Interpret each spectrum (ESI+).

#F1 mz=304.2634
121.1012	9	C9H13+
135.1169	8	C10H15+
149.1327	9	C11H17+
163.1483	11	C12H19+
175.1483	12	C13H19+
177.1643	11	C13H21+
189.1640	18	C14H21+
203.1796	16	C15H23+
212.2378	13	C14H30N+ loss of C6H4O
245.2270	8	C18H29+ loss of C2H5NO
259.2425	7	C19H31+ loss of CH3NO
269.2267	24	C20H29+ loss of H2O + NH3
287.2372	72	C20H31O+ loss of NH3
304.2640	100	precursor
Result: Likely formula C20H33NO ([M+H]+, ion C20H34NO+). Class: Fatty Acyls. RT 14.1 min.

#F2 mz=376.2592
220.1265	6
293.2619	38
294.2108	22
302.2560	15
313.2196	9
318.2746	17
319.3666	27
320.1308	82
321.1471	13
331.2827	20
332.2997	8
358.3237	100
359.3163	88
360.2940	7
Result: Best ion formula, uncertain: C21H34N3O3+. A better scan would help confirm this. RT 14.1 min.

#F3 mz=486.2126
128.9537	3
149.0233	12	C8H5O3+
164.9203	2
199.0755	10	C13H11O2+
217.0861	13	C13H13O3+
235.0966	56	C13H15O4+
297.0429	1
303.1588	7	C18H23O4+
323.6750	1
326.3255	1
383.1131	49	C21H19O7+
401.1235	100	C21H21O8+ loss of C5H11N
451.1807	2
469.1859	25	C26H29O8+ loss of NH3
Result: Best ion formula, uncertain: C26H32NO8+. RT 14.1 min.

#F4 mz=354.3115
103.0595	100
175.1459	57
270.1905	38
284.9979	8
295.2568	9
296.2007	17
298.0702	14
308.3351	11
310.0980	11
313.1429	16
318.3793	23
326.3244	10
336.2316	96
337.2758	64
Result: Reads as siloxane background ion. A better scan would help confirm this. RT 14.2 min.

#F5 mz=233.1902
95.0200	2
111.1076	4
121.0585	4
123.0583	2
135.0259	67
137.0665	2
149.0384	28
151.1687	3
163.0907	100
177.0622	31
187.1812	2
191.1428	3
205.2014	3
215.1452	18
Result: Composition C16H25O+; not identified further. A better scan would help confirm this. Much of the strong signal is not assigned to this ion. RT 14.2 min.

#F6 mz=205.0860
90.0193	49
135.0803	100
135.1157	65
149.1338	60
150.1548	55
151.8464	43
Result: Best ion formula, uncertain: C12H13O3+. RT 14.3 min.

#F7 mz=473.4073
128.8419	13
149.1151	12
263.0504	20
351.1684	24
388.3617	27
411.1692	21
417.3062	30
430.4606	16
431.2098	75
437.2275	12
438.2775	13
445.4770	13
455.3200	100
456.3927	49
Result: Best ion formula, uncertain: C28H54N2NaO2+. Another ion of the same compound would help confirm this. Much of the strong signal is not assigned to this ion. RT 14.4 min.

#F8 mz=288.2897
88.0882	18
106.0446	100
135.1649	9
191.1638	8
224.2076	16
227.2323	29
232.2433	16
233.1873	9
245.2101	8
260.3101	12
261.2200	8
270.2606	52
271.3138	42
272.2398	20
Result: Best ion formula, uncertain: C17H38NO2+. Much of the strong signal is not assigned to this ion. RT 14.5 min.

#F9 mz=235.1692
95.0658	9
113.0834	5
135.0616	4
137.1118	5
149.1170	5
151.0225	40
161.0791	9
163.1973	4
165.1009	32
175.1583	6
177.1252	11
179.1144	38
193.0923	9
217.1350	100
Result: Composition C15H23O2+; not identified further. A better scan would help confirm this. Much of the strong signal is not assigned to this ion. RT 14.6 min.

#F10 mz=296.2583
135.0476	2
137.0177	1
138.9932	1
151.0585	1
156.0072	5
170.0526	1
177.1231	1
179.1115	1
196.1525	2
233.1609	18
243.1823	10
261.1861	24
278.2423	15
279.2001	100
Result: Best ion formula, uncertain: C18H34NO2+. Much of the strong signal is not assigned to this ion. RT 14.7 min.

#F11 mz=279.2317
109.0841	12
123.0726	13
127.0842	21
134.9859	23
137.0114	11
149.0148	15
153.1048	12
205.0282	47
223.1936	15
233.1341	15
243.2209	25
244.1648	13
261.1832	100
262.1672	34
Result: Best ion formula, uncertain: C18H31O2+. Much of the strong signal is not assigned to this ion. RT 14.8 min.

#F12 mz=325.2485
95.0854	29	C7H11+
109.1012	21	C8H13+
114.0914	37	C6H12NO+
121.1013	18	C9H13+
123.1170	20	C9H15+
128.1071	26	C7H14NO+
135.1169	30	C10H15+
149.1327	27	C11H17+
196.1334	17	C11H18NO2+
262.2164	25	C17H28NO+ loss of CH5NO2
271.2253	19
289.2527	27
290.2119	39	C18H28NO2+ loss of H2O + NH3
307.2635	100
Result: Best ion formula, uncertain: C18H33N2O3+. A better scan would help confirm this. RT 14.9 min.

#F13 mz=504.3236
102.0616	1
129.0956	1
244.8533	1
268.2877	1
296.8647	1
319.1090	5	C17H20O4P+
338.8110	1
369.7175	1
375.1722	100	C21H28O4P+
431.2346	67	C25H36O4P+ loss of C4H11N
448.1725	6
458.3349	1
472.7893	1
487.2967	20	C29H44O4P+ loss of NH3
Result: Best ion formula, uncertain: C29H47NO4P+. RT 14.9 min.
Possible structures for C29H43O4P [M+NH4]+ (probability): 47% CC(C)(C)c1cc2c(c(C(C)(C)C)c1)OP(=O)(O)Oc1c(cc(C(C)(C)C)cc1C(C)(C)C)C2; 53% none of these

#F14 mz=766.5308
121.0648	16	C8H9O+
131.0705	10	C6H11O3+
133.0860	100	C6H13O3+
147.0807	16	C10H11O+
149.0968	7	C10H13O+
165.0911	17	C10H13O2+
175.0951	6
177.1121	24	C8H17O4+
191.1074	5	C12H15O2+
209.1177	6	C12H17O3+
247.2060	61	C17H27O+
273.2219	11	C19H29O+
291.2322	86	C19H31O2+
519.2625	15
Result: Tentatively CCCCCCCCCc1ccc(OCCOCCOCCOCCOCCOCCOCCOCCOCCOCCOCCOCCO)cc1 or a related isomer (C39H72O13, [M+NH4]+). Class: Phenol ethers. RT 14.9 min.
Possible structures for C39H72O13 [M+NH4]+ (probability): 36% CCCCCCCCCc1ccc(OCCOCCOCCOCCOCCOCCOCCOCCOCCOCCOCCOCCO)cc1; 4% CCC(C)CCC(CC)c1ccc(OCCOCCOCCOCCOCCOCCOCCOCCOCCOCCOCCOCCO)cc1; 3% CCCCCCC(C)(C)c1ccc(OCCOCCOCCOCCOCCOCCOCCOCCOCCOCCOCCOCCO)cc1; 57% none of these

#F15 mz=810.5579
121.0647	10	C8H9O+
131.0706	12	C6H11O3+
133.0860	100	C6H13O3+
147.0809	11	C10H11O+
165.0909	13	C10H13O2+
175.0965	7	C8H15O4+
177.1122	27	C8H17O4+
207.9985	29
209.1173	6	C12H17O3+
247.2061	48	C17H27O+
273.2230	10
291.2318	73	C19H31O2+
317.2462	7
603.5402	9
Result: Tentatively CCCCCCCCCc1ccc(OCCOCCOCCOCCOCCOCCOCCOCCOCCOCCOCCOCCOCCO)cc1 or a related isomer (C41H76O14, [M+NH4]+). Class: Phenol ethers. RT 15.0 min.
Possible structures for C41H76O14 [M+NH4]+ (probability): 38% CCCCCCCCCc1ccc(OCCOCCOCCOCCOCCOCCOCCOCCOCCOCCOCCOCCOCCO)cc1; 6% CCC(C)CCC(CC)c1ccc(OCCOCCOCCOCCOCCOCCOCCOCCOCCOCCOCCOCCOCCO)cc1; 5% CCCCCCC(C)(C)c1ccc(OCCOCCOCCOCCOCCOCCOCCOCCOCCOCCOCCOCCOCCO)cc1; 4% CCCCCC(C)(CC)c1ccc(OCCOCCOCCOCCOCCOCCOCCOCCOCCOCCOCCOCCOCCO)cc1; 47% none of these

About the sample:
Organism or sample type: Homo sapiens
MS platform: LTQ Orbitrap Velos
Method: lipidomics, positive mode
Material: Calu-3 2B4 cells
Treatment: mock infection
Time: 18 hours
Data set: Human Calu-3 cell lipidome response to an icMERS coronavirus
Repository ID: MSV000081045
